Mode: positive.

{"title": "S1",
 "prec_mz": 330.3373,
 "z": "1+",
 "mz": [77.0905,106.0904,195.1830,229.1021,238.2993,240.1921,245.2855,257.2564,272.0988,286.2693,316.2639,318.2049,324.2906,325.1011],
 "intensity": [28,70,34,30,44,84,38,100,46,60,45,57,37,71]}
Tentative composition C20H44NO2+. Some main peaks are unassigned, so the spectrum may be mixed. Observed at 1093 s.

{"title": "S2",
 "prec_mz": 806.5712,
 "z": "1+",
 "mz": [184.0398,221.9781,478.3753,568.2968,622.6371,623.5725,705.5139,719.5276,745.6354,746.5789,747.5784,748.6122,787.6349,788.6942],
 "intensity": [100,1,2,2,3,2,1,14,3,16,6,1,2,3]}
A weak lead: PC 38:6, C46H80NO8P, [M+H]+. A better scan would help confirm this. Observed at 1094 s.
Peak assignments: 184.0398: C11H6NO2+

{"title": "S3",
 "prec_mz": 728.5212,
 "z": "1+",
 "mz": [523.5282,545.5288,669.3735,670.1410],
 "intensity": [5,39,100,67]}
Tentative composition C38H76NNaO8P+. A better scan would help confirm this. Some main peaks are unassigned, so the spectrum may be mixed. Observed at 1098 s.

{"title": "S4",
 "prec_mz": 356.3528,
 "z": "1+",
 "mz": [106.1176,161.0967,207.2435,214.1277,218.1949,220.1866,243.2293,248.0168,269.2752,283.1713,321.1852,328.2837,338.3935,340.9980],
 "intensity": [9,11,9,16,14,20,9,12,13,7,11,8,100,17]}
Tentative composition C22H46NO2+. Some main peaks are unassigned, so the spectrum may be mixed. Observed at 1098 s.

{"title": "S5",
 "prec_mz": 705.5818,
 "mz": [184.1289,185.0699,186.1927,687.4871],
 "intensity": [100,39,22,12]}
Tentative composition C47H77O4+. A better scan would help confirm this. Some main peaks are unassigned, so the spectrum may be mixed. Observed at 1104 s.

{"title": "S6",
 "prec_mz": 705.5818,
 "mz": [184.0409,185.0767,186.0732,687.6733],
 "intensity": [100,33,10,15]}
Tentative composition C47H77O4+. A better scan would help confirm this. Some main peaks are unassigned, so the spectrum may be mixed. Observed at 1112 s.

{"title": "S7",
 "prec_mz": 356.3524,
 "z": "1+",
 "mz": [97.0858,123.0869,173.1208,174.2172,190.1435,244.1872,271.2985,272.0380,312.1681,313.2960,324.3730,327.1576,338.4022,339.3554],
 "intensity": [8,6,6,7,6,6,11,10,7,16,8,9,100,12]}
The ion is C22H46NO2+. Some main peaks are unassigned, so the spectrum may be mixed. Observed at 1115 s.

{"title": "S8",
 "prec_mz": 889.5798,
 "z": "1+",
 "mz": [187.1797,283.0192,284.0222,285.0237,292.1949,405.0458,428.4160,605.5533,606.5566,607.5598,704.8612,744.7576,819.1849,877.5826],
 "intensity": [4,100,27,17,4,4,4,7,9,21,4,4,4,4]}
Tentative composition C47H86O13P+. A better scan would help confirm this. Observed at 1125 s.

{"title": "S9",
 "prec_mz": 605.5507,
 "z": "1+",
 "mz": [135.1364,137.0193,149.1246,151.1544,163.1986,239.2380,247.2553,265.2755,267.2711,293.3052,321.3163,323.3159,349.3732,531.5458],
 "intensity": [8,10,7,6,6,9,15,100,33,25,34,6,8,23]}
Tentative composition C39H73O4+. Some main peaks are unassigned, so the spectrum may be mixed. Observed at 1128 s.

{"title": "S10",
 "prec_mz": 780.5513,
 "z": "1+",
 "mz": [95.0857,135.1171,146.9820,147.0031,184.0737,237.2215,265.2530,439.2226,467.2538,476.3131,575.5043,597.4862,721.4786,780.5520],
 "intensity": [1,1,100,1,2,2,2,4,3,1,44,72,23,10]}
Likely formula C42H80NO8P ([M+Na]+, ion C42H80NNaO8P+). Observed at 1128 s.
Peak assignments: 146.9820: C2H5NaO4P+; 721.4786: C39H71NaO8P+ (loss of C3H9N); 780.5520: C42H80NNaO8P+ precursor

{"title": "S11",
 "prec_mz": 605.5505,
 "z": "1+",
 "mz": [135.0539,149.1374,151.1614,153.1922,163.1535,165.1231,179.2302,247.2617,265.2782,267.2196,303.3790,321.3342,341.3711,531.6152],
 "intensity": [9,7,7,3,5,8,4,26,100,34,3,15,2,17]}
Tentative composition C39H73O4+. Some main peaks are unassigned, so the spectrum may be mixed. Observed at 1138 s.

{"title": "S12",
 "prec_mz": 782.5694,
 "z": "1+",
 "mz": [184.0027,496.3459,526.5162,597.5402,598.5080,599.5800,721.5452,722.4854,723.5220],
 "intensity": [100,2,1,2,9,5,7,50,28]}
Probably PC 36:4, C44H80NO8P, as [M+H]+. Observed at 1139 s.
Peak assignments: 723.5220: C41H74NO7P+•

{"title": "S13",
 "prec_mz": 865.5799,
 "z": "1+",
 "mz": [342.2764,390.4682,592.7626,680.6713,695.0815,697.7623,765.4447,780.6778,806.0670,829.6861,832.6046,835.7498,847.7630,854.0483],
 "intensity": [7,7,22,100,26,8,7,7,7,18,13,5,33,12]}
Tentative composition C45H86O13P+. Another ion of the same compound would help confirm this. Some main peaks are unassigned, so the spectrum may be mixed. Observed at 1140 s.

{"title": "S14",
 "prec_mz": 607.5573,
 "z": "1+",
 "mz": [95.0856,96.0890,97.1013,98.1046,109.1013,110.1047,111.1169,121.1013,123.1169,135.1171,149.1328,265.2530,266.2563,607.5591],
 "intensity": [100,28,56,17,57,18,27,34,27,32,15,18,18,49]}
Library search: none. No formula scored well. Low-mass fragments fit 149.1328 C11H17+, 135.1171 C10H15+, 123.1169 C9H15+, 121.1013 C9H13+, 111.1169 C8H15+, 109.1013 C8H13+, 97.1013 C7H13+, 95.0856 C7H11+. Observed at 1143 s.

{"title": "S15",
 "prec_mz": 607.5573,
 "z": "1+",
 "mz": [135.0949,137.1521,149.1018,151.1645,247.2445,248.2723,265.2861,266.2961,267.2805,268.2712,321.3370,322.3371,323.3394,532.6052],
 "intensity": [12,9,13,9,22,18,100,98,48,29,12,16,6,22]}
Tentative composition C39H73O4+. The selected precursor is its M+2 isotope peak. Observed at 1144 s.

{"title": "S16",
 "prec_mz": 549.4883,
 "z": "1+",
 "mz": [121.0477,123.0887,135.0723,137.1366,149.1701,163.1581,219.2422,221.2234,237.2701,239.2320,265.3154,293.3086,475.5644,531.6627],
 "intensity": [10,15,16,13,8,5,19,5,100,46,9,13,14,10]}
The ion is C35H65O4+. A better scan would help confirm this. Some main peaks are unassigned, so the spectrum may be mixed. Observed at 1147 s.

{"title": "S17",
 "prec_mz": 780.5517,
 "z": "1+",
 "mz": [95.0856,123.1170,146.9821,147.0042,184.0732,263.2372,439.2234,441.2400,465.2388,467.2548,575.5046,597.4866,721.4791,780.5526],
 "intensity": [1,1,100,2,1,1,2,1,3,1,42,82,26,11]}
Likely formula C42H80NO8P ([M+Na]+, ion C42H80NNaO8P+). Class: Glycerophospholipids. Observed at 1147 s.
Peak assignments: 146.9821: C2H5NaO4P+; 575.5046: C37H67O4+; 721.4791: C39H71NaO8P+ (loss of C3H9N); 780.5526: C42H80NNaO8P+ precursor

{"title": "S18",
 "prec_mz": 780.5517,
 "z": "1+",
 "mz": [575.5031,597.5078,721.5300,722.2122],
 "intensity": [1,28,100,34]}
The ion is C42H80NNaO8P+. A better scan would help confirm this. Some main peaks are unassigned, so the spectrum may be mixed. Observed at 1147 s.

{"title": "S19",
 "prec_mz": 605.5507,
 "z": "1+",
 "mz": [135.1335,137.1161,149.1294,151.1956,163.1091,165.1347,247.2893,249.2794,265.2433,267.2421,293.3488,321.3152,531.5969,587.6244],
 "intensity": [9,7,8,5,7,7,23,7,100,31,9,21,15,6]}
Tentative composition C39H73O4+. Some main peaks are unassigned, so the spectrum may be mixed. Observed at 1148 s.

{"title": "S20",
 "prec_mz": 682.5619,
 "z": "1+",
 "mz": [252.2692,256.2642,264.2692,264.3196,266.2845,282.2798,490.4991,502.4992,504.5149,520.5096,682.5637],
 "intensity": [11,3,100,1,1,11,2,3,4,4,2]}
Probably HexCer 34:1;O2, C40H77NO8, as [M+H-H2O]+. Observed at 1150 s.
Peak assignments: 252.2692: C17H34N+; 264.2692: C18H34N+; 282.2798: C18H36NO+; 504.5149: C34H66NO+; 520.5096: C34H66NO2+; 682.5637: C40H76NO7+ precursor

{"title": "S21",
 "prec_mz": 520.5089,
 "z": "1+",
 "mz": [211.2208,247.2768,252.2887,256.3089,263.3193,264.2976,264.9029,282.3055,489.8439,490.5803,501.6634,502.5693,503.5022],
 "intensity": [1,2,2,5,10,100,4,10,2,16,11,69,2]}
The ion is C34H66NO2+. A better scan would help confirm this. Some main peaks are unassigned, so the spectrum may be mixed. Observed at 1153 s.

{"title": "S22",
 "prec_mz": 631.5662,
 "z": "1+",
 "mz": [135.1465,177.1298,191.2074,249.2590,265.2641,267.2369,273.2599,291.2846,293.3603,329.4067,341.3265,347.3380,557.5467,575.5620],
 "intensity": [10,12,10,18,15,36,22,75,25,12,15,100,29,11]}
Tentative composition C41H75O4+. A better scan would help confirm this. Some main peaks are unassigned, so the spectrum may be mixed. Observed at 1154 s.

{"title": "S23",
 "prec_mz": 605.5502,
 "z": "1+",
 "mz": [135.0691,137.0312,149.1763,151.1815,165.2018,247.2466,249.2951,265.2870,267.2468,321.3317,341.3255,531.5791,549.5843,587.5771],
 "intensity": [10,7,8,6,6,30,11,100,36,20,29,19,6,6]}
Tentative composition C39H73O4+. Some main peaks are unassigned, so the spectrum may be mixed. Observed at 1158 s.

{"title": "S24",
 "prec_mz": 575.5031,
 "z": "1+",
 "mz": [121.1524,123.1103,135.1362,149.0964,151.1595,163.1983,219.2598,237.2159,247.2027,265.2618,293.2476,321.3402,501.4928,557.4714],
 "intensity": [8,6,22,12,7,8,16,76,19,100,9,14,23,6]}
Tentative composition C37H67O4+. A better scan would help confirm this. Some main peaks are unassigned, so the spectrum may be mixed. Observed at 1158 s.

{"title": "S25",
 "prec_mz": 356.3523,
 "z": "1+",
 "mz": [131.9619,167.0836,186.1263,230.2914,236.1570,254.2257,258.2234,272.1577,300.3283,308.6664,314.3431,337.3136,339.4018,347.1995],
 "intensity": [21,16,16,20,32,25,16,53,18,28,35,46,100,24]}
Tentative composition C22H46NO2+. Some main peaks are unassigned, so the spectrum may be mixed. Observed at 1160 s.

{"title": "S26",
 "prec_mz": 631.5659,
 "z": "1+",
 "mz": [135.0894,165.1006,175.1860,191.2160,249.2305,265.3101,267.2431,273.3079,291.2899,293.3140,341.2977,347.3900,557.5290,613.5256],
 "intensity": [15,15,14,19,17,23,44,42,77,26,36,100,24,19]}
Tentative composition C41H75O4+. A better scan would help confirm this. Some main peaks are unassigned, so the spectrum may be mixed. Observed at 1163 s.

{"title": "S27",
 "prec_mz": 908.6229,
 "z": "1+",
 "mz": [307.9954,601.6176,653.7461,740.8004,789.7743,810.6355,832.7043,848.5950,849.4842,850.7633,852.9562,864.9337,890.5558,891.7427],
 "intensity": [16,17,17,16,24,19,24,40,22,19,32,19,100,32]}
Tentative composition C47H91NO13P+. A better scan would help confirm this. Some main peaks are unassigned, so the spectrum may be mixed. Observed at 1168 s.

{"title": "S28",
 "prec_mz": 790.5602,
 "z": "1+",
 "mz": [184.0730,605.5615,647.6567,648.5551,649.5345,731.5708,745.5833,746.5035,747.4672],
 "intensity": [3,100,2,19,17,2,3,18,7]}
Tentative composition C42H81NO10P+. Observed at 1171 s.

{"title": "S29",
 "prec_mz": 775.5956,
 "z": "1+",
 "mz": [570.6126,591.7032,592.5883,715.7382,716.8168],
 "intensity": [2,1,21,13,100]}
Tentative composition C42H84N2O8P+. A better scan would help confirm this. Some main peaks are unassigned, so the spectrum may be mixed. Observed at 1173 s.

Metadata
Organism: Homo sapiens
Acquired on: LTQ Orbitrap Velos
Strain: HEK293T
Treatment: viral protein NSP5 C145A mutant plasmid
Material: cells
Time: 48 h
Data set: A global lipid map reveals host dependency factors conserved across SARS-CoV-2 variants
